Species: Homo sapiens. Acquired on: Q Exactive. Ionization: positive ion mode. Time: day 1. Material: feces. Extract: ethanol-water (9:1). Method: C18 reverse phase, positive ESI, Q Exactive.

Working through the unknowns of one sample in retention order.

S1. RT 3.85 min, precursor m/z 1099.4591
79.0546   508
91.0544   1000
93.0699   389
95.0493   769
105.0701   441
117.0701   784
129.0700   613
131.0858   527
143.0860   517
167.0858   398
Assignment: Fragments with one fitting formula: 143.0860 C11H11+, 131.0858 C10H11+, 129.0700 C10H9+, 117.0701 C9H9+, 105.0701 C8H9+, 95.0493 C6H7O+, 93.0699 C7H9+, 91.0544 C7H7+, 79.0546 C6H7+.

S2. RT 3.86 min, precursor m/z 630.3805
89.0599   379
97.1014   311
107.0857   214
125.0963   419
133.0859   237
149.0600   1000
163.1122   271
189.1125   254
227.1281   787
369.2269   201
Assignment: C32H56NO11+; most likely C32H52O11 as [M+NH4]+. No structure assigned.
Peak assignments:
  369.2269 C20H33O6+
  227.1281 C12H19O4+
  189.1125 C9H17O4+
  163.1122 C11H15O+
  149.0600 C9H9O2+
  133.0859 C6H13O3+
  125.0963 C8H13O+
  107.0857 C8H11+
  97.1014 C7H13+
  89.0599 C4H9O2+

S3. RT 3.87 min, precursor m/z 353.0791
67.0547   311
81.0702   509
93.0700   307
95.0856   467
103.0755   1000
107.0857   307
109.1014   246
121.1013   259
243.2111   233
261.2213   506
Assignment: Fragments with one fitting formula: 121.1013 C9H13+, 109.1014 C8H13+, 107.0857 C8H11+, 103.0755 C5H11O2+, 95.0856 C7H11+, 93.0700 C7H9+, 81.0702 C6H9+, 67.0547 C5H7+.

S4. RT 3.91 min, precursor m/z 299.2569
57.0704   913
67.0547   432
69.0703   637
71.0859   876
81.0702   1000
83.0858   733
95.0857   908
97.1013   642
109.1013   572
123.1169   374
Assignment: C18H35O3+; most likely C18H34O3 as [M+H]+. No structure assigned.
Peak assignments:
  123.1169 C9H15+
  109.1013 C8H13+
  97.1013 C7H13+
  95.0857 C7H11+
  83.0858 C6H11+
  81.0702 C6H9+
  71.0859 C5H11+
  69.0703 C5H9+
  67.0547 C5H7+
  57.0704 C4H9+
Chance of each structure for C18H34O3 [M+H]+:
  0.46 9-Oxooctadecanoic acid, CCCCCCCCCC(=O)CCCCCCCC(=O)O
  0.05 10-Oxooctadecanoic acid, CCCCCCCCC(=O)CCCCCCCCC(=O)O
  0.04 FA 18:1+1O, CCCCCCCCC1OC1CCCCCCCC(=O)O
  0.45 other

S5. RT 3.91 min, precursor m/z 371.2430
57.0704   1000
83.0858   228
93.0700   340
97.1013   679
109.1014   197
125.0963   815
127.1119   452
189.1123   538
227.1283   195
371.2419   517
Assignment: Tentative composition C20H35O6+.
Peak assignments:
  371.2419 C20H35O6+ precursor
  227.1283 C12H19O4+
  189.1123 C9H17O4+
  127.1119 C8H15O+
  125.0963 C8H13O+
  109.1014 C8H13+
  97.1013 C7H13+
  93.0700 C7H9+
  83.0858 C6H11+
  57.0704 C4H9+

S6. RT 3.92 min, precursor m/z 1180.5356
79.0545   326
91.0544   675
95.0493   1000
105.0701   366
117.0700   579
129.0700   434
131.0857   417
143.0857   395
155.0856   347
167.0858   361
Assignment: Fragments with one fitting formula: 155.0856 C12H11+, 143.0857 C11H11+, 131.0857 C10H11+, 129.0700 C10H9+, 117.0700 C9H9+, 105.0701 C8H9+, 95.0493 C6H7O+, 91.0544 C7H7+, 79.0545 C6H7+.

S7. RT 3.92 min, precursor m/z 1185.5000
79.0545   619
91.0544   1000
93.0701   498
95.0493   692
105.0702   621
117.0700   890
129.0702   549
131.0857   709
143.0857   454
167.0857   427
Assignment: Fragments with one fitting formula: 143.0857 C11H11+, 131.0857 C10H11+, 129.0702 C10H9+, 117.0700 C9H9+, 105.0702 C8H9+, 95.0493 C6H7O+, 93.0701 C7H9+, 91.0544 C7H7+, 79.0545 C6H7+.

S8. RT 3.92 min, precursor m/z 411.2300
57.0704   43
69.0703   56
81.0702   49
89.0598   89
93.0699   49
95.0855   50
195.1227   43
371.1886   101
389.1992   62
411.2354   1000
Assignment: Fragments with one fitting formula: 95.0855 C7H11+, 93.0699 C7H9+, 89.0598 C4H9O2+, 81.0702 C6H9+, 69.0703 C5H9+, 57.0704 C4H9+.

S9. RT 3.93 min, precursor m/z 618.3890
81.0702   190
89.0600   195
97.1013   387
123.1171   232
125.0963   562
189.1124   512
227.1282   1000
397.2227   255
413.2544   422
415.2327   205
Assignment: Tentative composition C31H56NO11+.
Peak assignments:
  415.2327 C21H35O8+
  413.2544 C22H37O7+
  397.2227 C21H33O7+
  227.1282 C12H19O4+
  189.1124 C9H17O4+
  125.0963 C8H13O+
  123.1171 C9H15+
  97.1013 C7H13+
  89.0600 C4H9O2+
  81.0702 C6H9+

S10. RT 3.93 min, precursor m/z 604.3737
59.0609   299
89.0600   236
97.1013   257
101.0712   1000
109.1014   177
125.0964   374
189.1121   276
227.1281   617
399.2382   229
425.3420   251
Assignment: Fragments with one fitting formula: 125.0964 C8H13O+, 109.1014 C8H13+, 101.0712 C4H9N2O+, 97.1013 C7H13+, 89.0600 C4H9O2+, 59.0609 C2H7N2+.

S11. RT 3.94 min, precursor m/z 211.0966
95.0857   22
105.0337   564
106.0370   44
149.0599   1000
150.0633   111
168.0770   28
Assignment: Tentatively 2-(2-Hydroxyethoxy)ethyl benzoate, O=C(OCCOCCO)c1ccccc1 or a related isomer (C11H14O4, [M+H]+).
Peak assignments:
  149.0599 C9H9O2+
  105.0337 C7H5O+
Chance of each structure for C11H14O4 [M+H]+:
  0.44 2-(2-Hydroxyethoxy)ethyl benzoate, O=C(OCCOCCO)c1ccccc1
  0.56 other

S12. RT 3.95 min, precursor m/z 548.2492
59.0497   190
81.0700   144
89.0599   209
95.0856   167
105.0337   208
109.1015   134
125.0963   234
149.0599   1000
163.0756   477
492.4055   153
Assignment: Tentative composition C28H38NO10+.
Peak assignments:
  163.0756 C10H11O2+
  149.0599 C9H9O2+
  125.0963 C8H13O+
  109.1015 C8H13+
  105.0337 C7H5O+
  95.0856 C7H11+
  89.0599 C4H9O2+
  81.0700 C6H9+
  59.0497 C3H7O+
Chance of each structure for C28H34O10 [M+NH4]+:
  0.30 bis[2-(2-benzoyloxyethoxy)ethyl] hexanedioate, O=C(CCCCC(=O)OCCOCCOC(=O)c1ccccc1)OCCOCCOC(=O)c1ccccc1
  0.70 other

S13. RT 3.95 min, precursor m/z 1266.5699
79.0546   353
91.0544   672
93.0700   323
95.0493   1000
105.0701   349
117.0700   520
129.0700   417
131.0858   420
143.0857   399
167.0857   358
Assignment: Fragments with one fitting formula: 143.0857 C11H11+, 131.0858 C10H11+, 129.0700 C10H9+, 117.0700 C9H9+, 105.0701 C8H9+, 95.0493 C6H7O+, 93.0700 C7H9+, 91.0544 C7H7+, 79.0546 C6H7+.

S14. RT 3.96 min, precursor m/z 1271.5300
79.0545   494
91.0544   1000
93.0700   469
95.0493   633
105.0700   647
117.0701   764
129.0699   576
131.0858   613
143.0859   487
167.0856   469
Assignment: Fragments with one fitting formula: 143.0859 C11H11+, 131.0858 C10H11+, 129.0699 C10H9+, 117.0701 C9H9+, 105.0700 C8H9+, 95.0493 C6H7O+, 93.0700 C7H9+, 91.0544 C7H7+, 79.0545 C6H7+.

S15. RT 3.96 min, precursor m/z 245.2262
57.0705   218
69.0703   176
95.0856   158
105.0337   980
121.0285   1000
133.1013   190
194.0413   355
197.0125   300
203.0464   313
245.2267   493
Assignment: The ion is C18H29+. Much of the strong signal is not assigned to this ion.

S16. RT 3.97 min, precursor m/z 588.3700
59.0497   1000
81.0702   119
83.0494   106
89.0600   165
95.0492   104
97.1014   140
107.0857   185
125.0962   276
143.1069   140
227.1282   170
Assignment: Formula candidates: C37H50NO5+ 0.27. Fragments with one fitting formula: 143.1069 C8H15O2+, 125.0962 C8H13O+, 107.0857 C8H11+, 97.1014 C7H13+, 95.0492 C6H7O+, 89.0600 C4H9O2+, 83.0494 C5H7O+, 81.0702 C6H9+, 59.0497 C3H7O+.

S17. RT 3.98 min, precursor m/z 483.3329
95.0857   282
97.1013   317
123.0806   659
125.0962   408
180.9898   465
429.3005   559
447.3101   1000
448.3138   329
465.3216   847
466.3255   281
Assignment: Tentative composition C27H47O7+. A better scan would help confirm this.
Peak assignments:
  465.3216 C27H45O6+
  447.3101 C27H43O5+
  429.3005 C27H41O4+
  125.0962 C8H13O+
  123.0806 C8H11O+
  97.1013 C7H13+
  95.0857 C7H11+

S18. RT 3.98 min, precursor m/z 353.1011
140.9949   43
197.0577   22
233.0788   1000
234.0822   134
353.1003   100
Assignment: Tentative composition C18H18NaO6+.
Peak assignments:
  353.1003 C18H18NaO6+ precursor
  233.0788 C11H14NaO4+

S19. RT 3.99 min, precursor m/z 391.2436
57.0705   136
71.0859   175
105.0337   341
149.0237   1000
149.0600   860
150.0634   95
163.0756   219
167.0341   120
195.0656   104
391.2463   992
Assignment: C21H36NaO5+; most likely C21H36O5 as [M+Na]+. No structure assigned. A better scan would help confirm this.
Peak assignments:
  391.2463 C21H36NaO5+ precursor
  195.0656 C10H11O4+
  167.0341 C8H7O4+
  163.0756 C10H11O2+
  149.0600 C9H9O2+
  149.0237 C8H5O3+
  105.0337 C7H5O+
  71.0859 C5H11+
  57.0705 C4H9+

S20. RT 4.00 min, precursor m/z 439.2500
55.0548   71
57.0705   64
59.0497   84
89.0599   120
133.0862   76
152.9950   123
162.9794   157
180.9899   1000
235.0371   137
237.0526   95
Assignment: Fragments with one fitting formula: 133.0862 C6H13O3+, 89.0599 C4H9O2+, 59.0497 C3H7O+, 57.0705 C4H9+, 55.0548 C4H7+.

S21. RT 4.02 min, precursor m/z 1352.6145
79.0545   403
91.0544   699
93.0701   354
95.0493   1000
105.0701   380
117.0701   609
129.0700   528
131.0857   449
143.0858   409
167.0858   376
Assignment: Fragments with one fitting formula: 143.0858 C11H11+, 131.0857 C10H11+, 129.0700 C10H9+, 117.0701 C9H9+, 105.0701 C8H9+, 95.0493 C6H7O+, 93.0701 C7H9+, 91.0544 C7H7+, 79.0545 C6H7+.

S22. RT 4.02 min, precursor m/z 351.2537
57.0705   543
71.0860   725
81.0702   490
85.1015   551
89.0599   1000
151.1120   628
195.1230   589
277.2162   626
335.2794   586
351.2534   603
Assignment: C21H35O4+; most likely C21H34O4 as [M+H]+. No structure assigned.
Peak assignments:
  351.2534 C21H35O4+ precursor
  277.2162 C18H29O2+
  151.1120 C10H15O+
  85.1015 C6H13+
  81.0702 C6H9+
  71.0860 C5H11+
  57.0705 C4H9+
Chance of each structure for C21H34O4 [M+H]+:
  0.06 10-Gingerol, CCCCCCCCCC(O)CC(=O)CCc1ccc(O)c(OC)c1
  0.94 other

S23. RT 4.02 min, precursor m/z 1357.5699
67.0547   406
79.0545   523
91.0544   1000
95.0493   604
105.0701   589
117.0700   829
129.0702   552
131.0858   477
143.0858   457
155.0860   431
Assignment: Fragments with one fitting formula: 155.0860 C12H11+, 143.0858 C11H11+, 131.0858 C10H11+, 129.0702 C10H9+, 117.0700 C9H9+, 105.0701 C8H9+, 95.0493 C6H7O+, 91.0544 C7H7+, 79.0545 C6H7+, 67.0547 C5H7+.

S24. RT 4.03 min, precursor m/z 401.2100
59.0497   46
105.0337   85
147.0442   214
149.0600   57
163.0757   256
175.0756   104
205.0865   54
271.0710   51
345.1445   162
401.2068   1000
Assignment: Fragments with one fitting formula: 59.0497 C3H7O+.

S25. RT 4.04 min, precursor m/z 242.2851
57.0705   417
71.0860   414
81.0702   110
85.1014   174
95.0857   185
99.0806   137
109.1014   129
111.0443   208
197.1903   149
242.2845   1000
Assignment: Tentative composition C16H36N+.

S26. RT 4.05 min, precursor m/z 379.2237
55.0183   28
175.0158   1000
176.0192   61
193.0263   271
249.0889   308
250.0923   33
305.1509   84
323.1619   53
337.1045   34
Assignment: Formula candidates: C18H36O6P+ 0.42.

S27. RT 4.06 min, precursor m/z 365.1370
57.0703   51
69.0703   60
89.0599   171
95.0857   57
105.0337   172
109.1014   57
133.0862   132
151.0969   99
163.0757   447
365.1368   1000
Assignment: Tentatively Di(propylene glycol) dibenzoate, CC(COCC(C)OC(=O)c1ccccc1)OC(=O)c1ccccc1 or a related isomer (C20H22O5, [M+Na]+). Another ion of the same compound would help confirm this.
Peak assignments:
  365.1368 C20H22NaO5+ precursor
  163.0757 C10H11O2+
  151.0969 C6H15O4+
  109.1014 C8H13+
  105.0337 C7H5O+
  95.0857 C7H11+
  69.0703 C5H9+
  57.0703 C4H9+

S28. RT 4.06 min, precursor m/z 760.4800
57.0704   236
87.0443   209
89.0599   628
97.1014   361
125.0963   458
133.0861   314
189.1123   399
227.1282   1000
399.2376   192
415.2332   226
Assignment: Tentative composition C39H70NO13+. Another ion of the same compound would help confirm this.
Peak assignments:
  415.2332 C21H35O8+
  399.2376 C21H35O7+
  227.1282 C12H19O4+
  189.1123 C9H17O4+
  133.0861 C6H13O3+
  125.0963 C8H13O+
  97.1014 C7H13+
  89.0599 C4H9O2+
  87.0443 C4H7O2+
  57.0704 C4H9+

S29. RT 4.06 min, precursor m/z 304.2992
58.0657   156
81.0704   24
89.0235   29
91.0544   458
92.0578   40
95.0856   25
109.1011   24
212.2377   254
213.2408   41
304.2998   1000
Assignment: Tentatively Benzododecinium, CCCCCCCCCCCC[N+](C)(C)Cc1ccccc1 or a related isomer (C21H38N, [M]+).
Peak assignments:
  304.2998 C21H38N+ precursor
  212.2377 C14H30N+
  109.1011 C8H13+
  95.0856 C7H11+
  91.0544 C7H7+
  81.0704 C6H9+
  58.0657 C3H8N+
Chance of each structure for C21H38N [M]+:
  0.52 Benzododecinium, CCCCCCCCCCCC[N+](C)(C)Cc1ccccc1
  0.48 other

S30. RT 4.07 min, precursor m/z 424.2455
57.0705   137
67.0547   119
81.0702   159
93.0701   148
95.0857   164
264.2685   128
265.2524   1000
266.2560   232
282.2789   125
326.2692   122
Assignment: Formula candidates: C19H39NO7P+ 0.78. The first would be C19H38NO7P as [M+H]+. Assuming C19H39NO7P+: peaks explained: 326.2692 C19H36NO3+, 282.2789 C18H36NO+, 265.2524 C18H33O+, 264.2685 C18H34N+, 95.0857 C7H11+, 93.0701 C7H9+, 81.0702 C6H9+, 67.0547 C5H7+, 57.0705 C4H9+. Neutral losses: H3PO4 to 326.2692.
